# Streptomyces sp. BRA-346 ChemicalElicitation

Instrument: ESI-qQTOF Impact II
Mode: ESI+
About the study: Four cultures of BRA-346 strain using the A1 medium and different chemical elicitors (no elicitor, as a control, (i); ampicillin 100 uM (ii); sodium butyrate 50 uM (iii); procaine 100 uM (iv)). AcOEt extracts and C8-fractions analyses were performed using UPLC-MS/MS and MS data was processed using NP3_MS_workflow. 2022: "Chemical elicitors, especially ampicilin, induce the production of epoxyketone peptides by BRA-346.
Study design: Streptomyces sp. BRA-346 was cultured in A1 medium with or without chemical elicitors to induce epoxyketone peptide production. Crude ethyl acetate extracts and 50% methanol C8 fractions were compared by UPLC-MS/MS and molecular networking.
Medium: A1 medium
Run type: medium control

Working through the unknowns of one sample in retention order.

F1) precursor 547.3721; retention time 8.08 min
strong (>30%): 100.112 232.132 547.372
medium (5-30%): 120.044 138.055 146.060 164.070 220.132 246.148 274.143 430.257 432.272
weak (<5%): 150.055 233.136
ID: Tentative composition C31H51N2O6+.
Peak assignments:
547.372 = C31H51N2O6+ precursor
432.272 = C25H38NO5+
430.257 = C25H36NO5+
274.143 = C16H20NO3+
246.148 = C15H20NO2+
232.132 = C14H18NO2+
220.132 = C13H18NO2+
164.070 = C9H10NO2+
150.055 = C8H8NO2+
146.060 = C9H8NO+
138.055 = C7H8NO2+
100.112 = C6H14N+

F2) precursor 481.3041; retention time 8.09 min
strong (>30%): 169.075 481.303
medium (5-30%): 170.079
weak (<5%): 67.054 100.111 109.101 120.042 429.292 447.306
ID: Candidate ion formulas, none certain: C29H41N2O4+ (88% of fragment height).

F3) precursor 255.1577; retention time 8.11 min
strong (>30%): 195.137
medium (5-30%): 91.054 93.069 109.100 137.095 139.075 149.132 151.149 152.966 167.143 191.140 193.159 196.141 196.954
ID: Ion C14H23O4+, likely [M+H]+ of C14H22O4; structure open.
Peak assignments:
195.137 = C12H19O2+ loss of C2H4O2
167.143 = C11H19O+ loss of C3H4O3
149.132 = C11H17+
139.075 = C8H11O2+
137.095 = C9H13O+
109.100 = C8H13+
93.069 = C7H9+
91.054 = C7H7+

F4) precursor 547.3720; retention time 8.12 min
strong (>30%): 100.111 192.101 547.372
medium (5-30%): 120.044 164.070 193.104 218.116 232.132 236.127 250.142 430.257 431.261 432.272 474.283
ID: Tentative composition C31H51N2O6+.
Peak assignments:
547.372 = C31H51N2O6+ precursor
474.283 = C27H40NO6+ loss of C4H11N
432.272 = C25H38NO5+
430.257 = C25H36NO5+
250.142 = C14H20NO3+
236.127 = C13H18NO3+
232.132 = C14H18NO2+
218.116 = C13H16NO2+
192.101 = C11H14NO2+
164.070 = C9H10NO2+
100.111 = C6H14N+

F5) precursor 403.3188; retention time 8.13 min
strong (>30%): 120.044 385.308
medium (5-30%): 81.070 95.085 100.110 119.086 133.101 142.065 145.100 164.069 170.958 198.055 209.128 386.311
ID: Composition C26H43O3+; not identified further. Some main peaks are unassigned, so the spectrum may be mixed.

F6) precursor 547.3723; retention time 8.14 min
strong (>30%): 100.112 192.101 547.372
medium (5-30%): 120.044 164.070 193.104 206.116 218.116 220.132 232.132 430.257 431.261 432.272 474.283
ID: Tentative composition C31H51N2O6+.
Peak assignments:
547.372 = C31H51N2O6+ precursor
474.283 = C27H40NO6+ loss of C4H11N
432.272 = C25H38NO5+
430.257 = C25H36NO5+
232.132 = C14H18NO2+
220.132 = C13H18NO2+
218.116 = C13H16NO2+
206.116 = C12H16NO2+
192.101 = C11H14NO2+
164.070 = C9H10NO2+
100.112 = C6H14N+

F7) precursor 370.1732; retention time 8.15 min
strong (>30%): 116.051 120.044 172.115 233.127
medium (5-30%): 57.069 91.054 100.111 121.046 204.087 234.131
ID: Ion C20H24N3O4+, likely [M+H]+ of C20H23N3O4; structure open.
Peak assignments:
233.127 = C13H17N2O2+
100.111 = C6H14N+
91.054 = C7H7+
57.069 = C4H9+

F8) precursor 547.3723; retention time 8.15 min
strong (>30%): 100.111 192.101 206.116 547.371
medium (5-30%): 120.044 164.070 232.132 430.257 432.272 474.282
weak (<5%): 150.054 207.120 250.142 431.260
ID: Tentative composition C31H51N2O6+.
Peak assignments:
547.371 = C31H51N2O6+ precursor
474.282 = C27H40NO6+ loss of C4H11N
432.272 = C25H38NO5+
430.257 = C25H36NO5+
250.142 = C14H20NO3+
232.132 = C14H18NO2+
206.116 = C12H16NO2+
192.101 = C11H14NO2+
164.070 = C9H10NO2+
150.054 = C8H8NO2+
100.111 = C6H14N+

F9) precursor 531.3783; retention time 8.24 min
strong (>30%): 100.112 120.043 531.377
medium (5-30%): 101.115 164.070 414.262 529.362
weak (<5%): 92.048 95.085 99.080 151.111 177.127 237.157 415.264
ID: Tentative composition C31H51N2O5+. Class: Benzene and substituted derivatives.
Peak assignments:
531.377 = C31H51N2O5+ precursor
414.262 = C25H36NO4+
164.070 = C9H10NO2+
100.112 = C6H14N+
99.080 = C6H11O+
95.085 = C7H11+
92.048 = C6H6N+

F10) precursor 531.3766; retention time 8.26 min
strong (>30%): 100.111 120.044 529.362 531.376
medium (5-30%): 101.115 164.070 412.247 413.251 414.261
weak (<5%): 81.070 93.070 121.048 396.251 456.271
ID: Tentative composition C31H51N2O5+.
Peak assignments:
531.376 = C31H51N2O5+ precursor
414.261 = C25H36NO4+
164.070 = C9H10NO2+
100.111 = C6H14N+

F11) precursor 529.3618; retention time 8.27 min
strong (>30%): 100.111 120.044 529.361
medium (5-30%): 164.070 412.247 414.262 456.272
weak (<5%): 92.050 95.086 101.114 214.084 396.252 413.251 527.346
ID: Ion C31H49N2O5+, likely [M+H]+ of C31H48N2O5; structure open.
Peak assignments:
529.361 = C31H49N2O5+ precursor
456.272 = C27H38NO5+ loss of C4H11N
414.262 = C25H36NO4+
412.247 = C25H34NO4+
396.252 = C25H34NO3+
164.070 = C9H10NO2+
100.111 = C6H14N+

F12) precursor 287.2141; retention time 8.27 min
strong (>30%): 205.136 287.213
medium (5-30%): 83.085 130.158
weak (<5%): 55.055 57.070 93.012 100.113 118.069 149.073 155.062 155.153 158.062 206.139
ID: Candidate ion formulas, none certain: C15H31N2OS+ (91% of fragment height). If right, neutral C15H30N2OS, [M+H]+. Assuming C15H31N2OS+: peaks explained: 205.136 C9H21N2OS+, 155.153 C9H19N2+, 149.073 C5H13N2OS+, 130.158 C8H20N+, 118.069 C5H12NS+, 83.085 C6H11+.

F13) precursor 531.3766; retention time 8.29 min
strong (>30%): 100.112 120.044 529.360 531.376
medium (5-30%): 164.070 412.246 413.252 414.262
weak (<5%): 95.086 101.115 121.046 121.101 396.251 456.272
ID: Tentative composition C31H51N2O5+.
Peak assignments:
531.376 = C31H51N2O5+ precursor
414.262 = C25H36NO4+
164.070 = C9H10NO2+
100.112 = C6H14N+

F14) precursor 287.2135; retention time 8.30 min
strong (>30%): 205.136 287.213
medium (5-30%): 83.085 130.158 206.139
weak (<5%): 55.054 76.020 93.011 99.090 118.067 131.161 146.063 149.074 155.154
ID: Candidate ion formulas, none certain: C15H31N2OS+ (82% of fragment height). Small ions: 130.158 C8H20N+, 83.085 C6H11+.

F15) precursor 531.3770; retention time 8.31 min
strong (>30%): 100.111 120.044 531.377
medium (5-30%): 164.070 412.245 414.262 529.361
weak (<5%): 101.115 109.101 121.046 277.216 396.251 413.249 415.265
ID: Tentative composition C31H51N2O5+.
Peak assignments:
531.377 = C31H51N2O5+ precursor
414.262 = C25H36NO4+
164.070 = C9H10NO2+
100.111 = C6H14N+
